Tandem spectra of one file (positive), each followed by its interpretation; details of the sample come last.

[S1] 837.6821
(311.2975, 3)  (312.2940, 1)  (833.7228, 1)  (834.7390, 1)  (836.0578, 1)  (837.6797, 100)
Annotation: Tentative composition C48H94NaO9+. Another ion of the same compound would help confirm this. It comes off at 10.0 min.

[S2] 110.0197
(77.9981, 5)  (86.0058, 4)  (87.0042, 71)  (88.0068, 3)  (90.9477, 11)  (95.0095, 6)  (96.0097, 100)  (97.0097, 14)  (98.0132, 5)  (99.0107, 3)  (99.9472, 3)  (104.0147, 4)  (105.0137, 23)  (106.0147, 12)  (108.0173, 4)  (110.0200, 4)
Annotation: Reads as magnesium adduct ion (MgC2H7O2Na+). This scan alone may not settle the call. (p = 0.77). It comes off at 10.4 min.

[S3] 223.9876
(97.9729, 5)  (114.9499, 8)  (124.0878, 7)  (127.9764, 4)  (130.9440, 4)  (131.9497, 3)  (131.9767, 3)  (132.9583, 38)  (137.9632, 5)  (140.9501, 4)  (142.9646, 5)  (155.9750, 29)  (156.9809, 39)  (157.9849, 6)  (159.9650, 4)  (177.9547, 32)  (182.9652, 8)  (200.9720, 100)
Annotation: Reads as inorganic or metal-containing ion. (p = 0.80). It comes off at 10.2 min.

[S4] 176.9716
(106.9890, 9)  (113.9606, 4)  (114.9698, 27)[H5O3P2+ (loss of CH2O3)]  (120.9501, 4)  (128.9501, 41)[H3O4P2+ (loss of CH4O2)]  (132.9578, 7)  (135.9461, 35)  (141.9636, 4)  (145.9825, 5)  (146.9607, 61)[H5O5P2+ (loss of CH2O)]  (147.9677, 5)  (149.0130, 8)  (153.9539, 23)  (158.0070, 8)  (158.9611, 42)[CH5O5P2+ (loss of H2O)]  (161.9910, 5)  (162.9528, 4)  (176.9712, 100)
Annotation: Tentative composition CH7O6P2+. (p = 0.66). It comes off at 10.5 min.

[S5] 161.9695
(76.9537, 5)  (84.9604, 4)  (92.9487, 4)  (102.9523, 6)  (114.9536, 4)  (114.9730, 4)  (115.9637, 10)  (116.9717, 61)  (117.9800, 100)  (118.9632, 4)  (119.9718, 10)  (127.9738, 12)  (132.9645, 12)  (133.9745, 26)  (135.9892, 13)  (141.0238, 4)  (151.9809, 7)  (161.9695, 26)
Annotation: Reads as inorganic or metal-containing ion. (p = 0.80). It comes off at 10.3 min.

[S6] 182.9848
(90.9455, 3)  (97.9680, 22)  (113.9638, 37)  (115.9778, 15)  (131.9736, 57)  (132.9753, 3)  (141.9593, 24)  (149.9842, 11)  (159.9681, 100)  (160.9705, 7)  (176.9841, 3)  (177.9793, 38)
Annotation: Reads as inorganic or metal-containing ion. (p = 0.80). It comes off at 10.4 min.

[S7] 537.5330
(281.2936, 30)[C18H37N2+]  (282.2794, 100)[C18H36NO+]  (283.2820, 19)  (299.3046, 58)[C18H39N2O+]  (300.3088, 8)  (537.5324, 59)[C34H69N2O2+ (precursor)]
Annotation: [M+H]+ of C34H68N2O2; a weak lead is N-[2-(hexadecanoylamino)ethyl]hexadecanamide, CCCCCCCCCCCCCCCC(=O)NCCNC(=O)CCCCCCCCCCCCCCC or something close to it. Likely class: Fatty Acyls. (p = 0.68). It comes off at 9.6 min.
Structure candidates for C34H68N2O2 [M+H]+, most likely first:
  N-[2-(hexadecanoylamino)ethyl]hexadecanamide, CCCCCCCCCCCCCCCC(=O)NCCNC(=O)CCCCCCCCCCCCCCC, p=68%
  something else, p=32%

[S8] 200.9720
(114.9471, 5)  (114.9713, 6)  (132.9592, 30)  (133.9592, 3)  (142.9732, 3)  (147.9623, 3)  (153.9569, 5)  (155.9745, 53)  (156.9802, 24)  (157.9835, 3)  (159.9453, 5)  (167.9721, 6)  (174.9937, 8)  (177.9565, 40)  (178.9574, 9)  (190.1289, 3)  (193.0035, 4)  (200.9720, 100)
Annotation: Reads as inorganic or metal-containing ion. (p = 0.80). It comes off at 10.2 min.

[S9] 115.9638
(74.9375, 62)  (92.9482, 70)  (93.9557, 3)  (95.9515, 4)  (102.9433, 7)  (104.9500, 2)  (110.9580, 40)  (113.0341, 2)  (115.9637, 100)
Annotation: Reads as inorganic or metal-containing ion. (p = 0.80). It comes off at 10.3 min.

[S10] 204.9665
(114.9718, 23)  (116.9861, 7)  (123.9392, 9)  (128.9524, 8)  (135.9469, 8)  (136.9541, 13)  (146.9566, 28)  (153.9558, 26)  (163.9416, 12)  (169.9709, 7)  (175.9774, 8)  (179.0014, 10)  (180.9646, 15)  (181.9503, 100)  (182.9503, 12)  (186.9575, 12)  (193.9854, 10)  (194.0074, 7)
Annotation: Reads as inorganic or metal-containing ion. This scan alone may not settle the call. (p = 0.78). It comes off at 10.5 min.

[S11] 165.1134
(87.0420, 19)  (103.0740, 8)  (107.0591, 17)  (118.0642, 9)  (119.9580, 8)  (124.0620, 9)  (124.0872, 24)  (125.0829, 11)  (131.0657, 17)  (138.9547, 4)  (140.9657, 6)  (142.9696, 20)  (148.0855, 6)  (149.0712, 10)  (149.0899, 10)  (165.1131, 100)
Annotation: Tentative composition C8H13N4+. It comes off at 10.2 min.

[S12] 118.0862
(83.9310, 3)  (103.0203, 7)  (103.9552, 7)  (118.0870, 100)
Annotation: Tentative composition C5H12NO2+. It comes off at 10.1 min.

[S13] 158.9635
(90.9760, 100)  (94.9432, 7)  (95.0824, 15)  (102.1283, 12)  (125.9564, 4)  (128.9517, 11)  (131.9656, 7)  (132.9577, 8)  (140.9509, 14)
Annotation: Reads as inorganic or metal-containing ion. This scan alone may not settle the call. (p = 0.54). It comes off at 10.2 min.

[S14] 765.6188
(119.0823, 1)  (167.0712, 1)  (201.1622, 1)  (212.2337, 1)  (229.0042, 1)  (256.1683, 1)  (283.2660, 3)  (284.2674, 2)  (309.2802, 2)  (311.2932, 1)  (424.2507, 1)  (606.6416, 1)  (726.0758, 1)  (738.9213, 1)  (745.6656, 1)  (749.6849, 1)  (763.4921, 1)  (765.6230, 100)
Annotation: Unknown. It comes off at 9.2 min.

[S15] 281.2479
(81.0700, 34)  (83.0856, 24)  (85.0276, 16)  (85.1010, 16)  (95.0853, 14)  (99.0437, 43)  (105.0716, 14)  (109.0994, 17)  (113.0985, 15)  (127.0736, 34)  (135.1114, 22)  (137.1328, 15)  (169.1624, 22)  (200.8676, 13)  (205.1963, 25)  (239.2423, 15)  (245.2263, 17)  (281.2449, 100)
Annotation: Ion formula C18H33O2+; adduct and structure open. It comes off at 10.0 min.

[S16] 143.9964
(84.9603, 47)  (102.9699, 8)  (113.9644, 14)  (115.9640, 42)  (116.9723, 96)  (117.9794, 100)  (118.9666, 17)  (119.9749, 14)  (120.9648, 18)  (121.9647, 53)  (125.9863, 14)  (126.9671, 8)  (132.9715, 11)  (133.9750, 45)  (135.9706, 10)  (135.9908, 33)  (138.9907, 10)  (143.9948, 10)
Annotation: Reads as inorganic or metal-containing ion. (p = 0.80). It comes off at 10.3 min.

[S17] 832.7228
(311.2946, 100)[C20H39O2+]  (312.2988, 25)  (832.7266, 32)[C48H98NO9+ (precursor)]
Annotation: [M+NH4]+ of C48H94O9; a weak lead is CCCCCCCCCCCCCCCCCC(=O)OCCOCCOCCOCCOCCOCCOC(=O)CCCCCCCCCCCCCCCCC or something close to it. (p = 0.51). It comes off at 10.0 min.
Structure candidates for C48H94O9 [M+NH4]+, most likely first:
  CCCCCCCCCCCCCCCCCC(=O)OCCOCCOCCOCCOCCOCCOC(=O)CCCCCCCCCCCCCCCCC, p=35%
  something else, p=65%

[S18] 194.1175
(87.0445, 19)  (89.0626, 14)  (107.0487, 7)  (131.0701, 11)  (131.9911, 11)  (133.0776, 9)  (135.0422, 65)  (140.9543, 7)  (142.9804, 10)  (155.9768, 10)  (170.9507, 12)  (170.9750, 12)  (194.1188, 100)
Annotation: Ion formula C11H16NO2+; adduct and structure open. Much of the strong signal is not assigned to this ion. It comes off at 10.2 min.

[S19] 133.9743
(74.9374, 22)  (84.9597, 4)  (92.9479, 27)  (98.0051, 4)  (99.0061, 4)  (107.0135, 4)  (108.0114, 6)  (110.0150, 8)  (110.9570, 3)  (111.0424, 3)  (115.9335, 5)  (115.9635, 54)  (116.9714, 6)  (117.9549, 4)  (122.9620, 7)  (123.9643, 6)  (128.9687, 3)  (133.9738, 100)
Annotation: Reads as inorganic or metal-containing ion. (p = 0.80). It comes off at 10.3 min.

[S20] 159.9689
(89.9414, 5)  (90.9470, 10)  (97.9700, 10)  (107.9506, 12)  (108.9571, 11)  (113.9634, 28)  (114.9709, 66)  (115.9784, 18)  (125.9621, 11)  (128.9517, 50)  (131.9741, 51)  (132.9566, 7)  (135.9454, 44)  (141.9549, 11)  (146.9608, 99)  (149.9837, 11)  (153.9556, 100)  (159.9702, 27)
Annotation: Reads as inorganic or metal-containing ion. (p = 0.80). It comes off at 10.5 min.

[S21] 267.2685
(81.0696, 35)[C6H9+ (loss of C12H26O)]  (83.0871, 49)  (85.1023, 11)  (95.0856, 100)[C7H11+ (loss of C11H24O)]  (97.1001, 67)[C7H13+ (loss of C11H22O)]  (98.1061, 13)  (98.9831, 13)  (109.1008, 91)[C8H13+ (loss of C10H22O)]  (111.1155, 15)  (113.0962, 13)[C7H13O+ (loss of C11H22)]  (123.1181, 41)  (125.1319, 15)[C9H17+ (loss of C9H18O)]  (127.1491, 10)  (139.1533, 13)  (151.1498, 42)  (165.1667, 17)  (249.2591, 34)  (267.2684, 73)
Annotation: Tentative composition C18H35O+. May be an in-source fragment. (p = 0.64). It comes off at 10.0 min.

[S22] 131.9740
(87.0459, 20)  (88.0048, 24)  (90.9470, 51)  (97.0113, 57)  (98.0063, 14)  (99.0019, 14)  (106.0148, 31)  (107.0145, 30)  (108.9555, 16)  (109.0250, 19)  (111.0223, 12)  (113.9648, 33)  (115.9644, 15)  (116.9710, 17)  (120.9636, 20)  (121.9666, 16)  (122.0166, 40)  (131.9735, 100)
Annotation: Reads as iron adduct ion (FeC2H6NO2+). This scan alone may not settle the call. (p = 0.95). It comes off at 10.3 min.

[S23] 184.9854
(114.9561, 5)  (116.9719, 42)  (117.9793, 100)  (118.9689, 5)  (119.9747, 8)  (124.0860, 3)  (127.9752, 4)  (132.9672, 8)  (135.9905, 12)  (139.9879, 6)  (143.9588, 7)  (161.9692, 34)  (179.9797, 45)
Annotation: Reads as inorganic or metal-containing ion. (p = 0.80). It comes off at 10.3 min.

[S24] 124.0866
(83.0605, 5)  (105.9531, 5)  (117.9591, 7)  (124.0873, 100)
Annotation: Tentative composition C6H10N3+. It comes off at 10.0 min.

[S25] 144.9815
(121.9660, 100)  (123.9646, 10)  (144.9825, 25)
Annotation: Reads as inorganic or metal-containing ion. (p = 0.80). It comes off at 9.9 min.

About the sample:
Acquired on: maXis
Study design: Human fecal swab extracts from a citizen-science cohort were profiled by untargeted LC-MS/MS to explore the stool metabolome. Samples were chosen to contrast antibiotic use history and the number of different plants eaten per week. Swab and solvent blanks were run alongside the samples.
Sample metadata: run type: blank
Dataset: AMG 500 09202016
